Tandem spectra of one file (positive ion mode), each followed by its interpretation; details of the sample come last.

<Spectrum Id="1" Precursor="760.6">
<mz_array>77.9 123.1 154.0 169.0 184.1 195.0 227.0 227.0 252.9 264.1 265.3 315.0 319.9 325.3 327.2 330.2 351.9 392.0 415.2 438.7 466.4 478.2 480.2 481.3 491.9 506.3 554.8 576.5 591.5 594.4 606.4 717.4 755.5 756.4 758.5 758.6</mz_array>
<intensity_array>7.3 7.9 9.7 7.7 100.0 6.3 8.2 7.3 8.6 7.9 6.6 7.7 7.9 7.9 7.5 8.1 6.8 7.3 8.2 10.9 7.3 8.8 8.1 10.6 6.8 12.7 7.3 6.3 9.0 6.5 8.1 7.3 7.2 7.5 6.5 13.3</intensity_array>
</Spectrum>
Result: Ion formula probably C43H87NO7P+. Observed at 8.6 min.

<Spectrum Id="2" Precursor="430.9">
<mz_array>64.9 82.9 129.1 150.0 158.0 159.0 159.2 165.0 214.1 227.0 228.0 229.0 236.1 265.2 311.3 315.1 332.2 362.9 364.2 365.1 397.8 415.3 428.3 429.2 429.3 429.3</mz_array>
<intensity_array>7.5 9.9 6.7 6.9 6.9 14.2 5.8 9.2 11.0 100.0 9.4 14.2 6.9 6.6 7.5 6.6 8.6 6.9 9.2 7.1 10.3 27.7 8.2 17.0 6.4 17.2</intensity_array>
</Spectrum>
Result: Reads as inorganic or metal-containing ion. A better scan would help confirm this. Observed at 10.6 min.

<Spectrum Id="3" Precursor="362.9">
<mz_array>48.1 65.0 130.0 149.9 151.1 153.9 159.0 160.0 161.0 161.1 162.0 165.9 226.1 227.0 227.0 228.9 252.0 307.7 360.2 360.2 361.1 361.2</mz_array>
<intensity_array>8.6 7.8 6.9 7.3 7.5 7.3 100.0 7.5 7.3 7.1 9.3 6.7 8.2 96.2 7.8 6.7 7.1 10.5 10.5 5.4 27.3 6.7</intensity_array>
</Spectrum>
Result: Reads as inorganic or metal-containing ion. Observed at 10.8 min.

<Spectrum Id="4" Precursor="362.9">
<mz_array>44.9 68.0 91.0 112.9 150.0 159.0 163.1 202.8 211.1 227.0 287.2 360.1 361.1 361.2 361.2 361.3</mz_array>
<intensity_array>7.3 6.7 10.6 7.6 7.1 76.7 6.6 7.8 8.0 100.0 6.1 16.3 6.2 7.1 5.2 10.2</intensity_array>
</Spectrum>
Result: Reads as inorganic or metal-containing ion. Observed at 11.4 min.

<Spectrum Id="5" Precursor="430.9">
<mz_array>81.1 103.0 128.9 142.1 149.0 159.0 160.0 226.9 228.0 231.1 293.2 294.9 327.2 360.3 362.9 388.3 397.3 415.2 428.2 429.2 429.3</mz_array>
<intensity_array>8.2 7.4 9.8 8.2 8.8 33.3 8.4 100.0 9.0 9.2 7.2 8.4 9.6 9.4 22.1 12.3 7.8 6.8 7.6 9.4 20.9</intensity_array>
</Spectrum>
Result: Reads as inorganic or metal-containing ion. A better scan would help confirm this. Observed at 11.7 min.

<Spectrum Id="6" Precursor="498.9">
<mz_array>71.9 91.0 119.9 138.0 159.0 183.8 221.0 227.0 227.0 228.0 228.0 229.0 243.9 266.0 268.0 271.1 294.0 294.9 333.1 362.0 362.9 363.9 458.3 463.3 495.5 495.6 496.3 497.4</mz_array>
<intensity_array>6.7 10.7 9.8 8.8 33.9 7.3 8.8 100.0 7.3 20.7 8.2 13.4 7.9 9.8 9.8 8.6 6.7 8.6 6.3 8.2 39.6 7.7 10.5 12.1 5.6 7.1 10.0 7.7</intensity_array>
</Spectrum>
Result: Reads as inorganic or metal-containing ion. Observed at 12.4 min.

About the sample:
Species: Pseudomonas
MS platform: maXis
Preparation in this study: Bacterial cultures extracted with ethyl acetate or methanol; LC-MS on a maXis qTOF.
Study design: Pseudomonas isolates from human cystic fibrosis lungs were cultured and extracted with ethyl acetate or methanol for metabolomics. Controls are solvent or medium blanks. The design compares extraction solvents across isolates.
Extract: methanol
Project: Pseudomonas Isolates HumanLung CF
Accession: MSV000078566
